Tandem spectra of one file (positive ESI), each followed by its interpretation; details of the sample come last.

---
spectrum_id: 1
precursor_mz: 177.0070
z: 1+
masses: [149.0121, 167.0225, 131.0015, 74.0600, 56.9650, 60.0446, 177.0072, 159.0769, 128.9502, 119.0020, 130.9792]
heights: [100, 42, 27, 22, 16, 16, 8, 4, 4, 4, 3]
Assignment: Likely metal adduct ion. (p = 0.58). It comes off at 1.8 min.

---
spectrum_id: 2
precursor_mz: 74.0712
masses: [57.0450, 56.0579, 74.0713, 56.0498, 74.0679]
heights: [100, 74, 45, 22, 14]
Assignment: C2H8N3+; most likely C2H7N3 as [M+H]+. No structure assigned. (p = 0.99). It comes off at 1.8 min.
Ranked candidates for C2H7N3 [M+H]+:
- 0.05 1,2,3-triazolidine, C1CNNN1
- 0.04 2-aminoethanimidamide, N=C(N)CN
- 0.03 1,2,4-triazolidine, C1NCNN1
- 0.03 N'-aminoethanimidamide, CC(N)=NN
- 0.85 none of these

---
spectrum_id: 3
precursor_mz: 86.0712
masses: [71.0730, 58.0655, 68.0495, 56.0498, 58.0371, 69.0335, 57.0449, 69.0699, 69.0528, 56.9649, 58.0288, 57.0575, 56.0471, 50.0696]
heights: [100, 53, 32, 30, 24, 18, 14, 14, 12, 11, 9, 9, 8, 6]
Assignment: Ion formula probably C3H8N3+. It comes off at 1.8 min.

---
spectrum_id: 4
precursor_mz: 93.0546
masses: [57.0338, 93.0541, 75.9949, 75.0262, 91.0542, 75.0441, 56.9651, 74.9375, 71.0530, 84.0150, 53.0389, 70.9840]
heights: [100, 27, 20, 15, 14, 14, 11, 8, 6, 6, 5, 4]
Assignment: Tentatively Glycerol, OCC(O)CO (C3H8O3, [M+H]+). Likely class: Organooxygen compounds. This scan alone may not settle the call. (p = 0.58). It comes off at 1.8 min.
Ranked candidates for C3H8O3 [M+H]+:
- 0.58 Glycerol, OCC(O)CO
- 0.06 propane-1,1,2-triol, CC(O)C(O)O
- 0.04 propane-1,2,2-triol, CC(O)(O)CO
- 0.32 none of these

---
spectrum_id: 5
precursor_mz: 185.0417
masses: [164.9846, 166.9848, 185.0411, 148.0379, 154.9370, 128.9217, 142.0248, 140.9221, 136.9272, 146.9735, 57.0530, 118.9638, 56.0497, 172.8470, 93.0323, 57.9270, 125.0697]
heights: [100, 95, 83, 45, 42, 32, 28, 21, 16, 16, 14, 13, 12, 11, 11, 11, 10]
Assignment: Ion formula probably C6H10NaO5+. This scan alone may not settle the call. It comes off at 1.8 min.

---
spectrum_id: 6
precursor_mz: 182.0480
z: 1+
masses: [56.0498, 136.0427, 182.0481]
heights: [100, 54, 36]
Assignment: Fragment formulas: 136.0427 C4H10NO2S+, 56.0498 C3H6N+. Likely methionine sulfone, CS(=O)(=O)CCC(N)C(=O)O or a close isomer (C5H11NO4S, [M+H]+). (p = 0.72). It comes off at 1.8 min.
Ranked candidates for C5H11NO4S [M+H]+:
- 0.47 methionine sulfone, CS(=O)(=O)CCC(N)C(=O)O
- 0.53 none of these

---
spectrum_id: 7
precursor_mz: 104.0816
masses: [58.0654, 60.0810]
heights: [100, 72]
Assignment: C3H10N3O+; most likely C3H9N3O as [M+H]+. No structure assigned. It comes off at 1.8 min.

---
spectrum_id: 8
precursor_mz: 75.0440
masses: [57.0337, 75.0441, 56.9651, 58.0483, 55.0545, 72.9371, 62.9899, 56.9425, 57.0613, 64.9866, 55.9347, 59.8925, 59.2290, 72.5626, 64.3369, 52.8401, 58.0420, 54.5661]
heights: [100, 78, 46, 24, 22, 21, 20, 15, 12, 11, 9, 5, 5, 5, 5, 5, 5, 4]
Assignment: C3H7O2+; most likely C3H6O2 as [M+H]+. No structure assigned. It comes off at 1.8 min.

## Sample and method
Sample origin: Homo sapiens
Method: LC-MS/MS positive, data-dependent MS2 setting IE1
Material: serum (reference material SRM 971)
Dataset: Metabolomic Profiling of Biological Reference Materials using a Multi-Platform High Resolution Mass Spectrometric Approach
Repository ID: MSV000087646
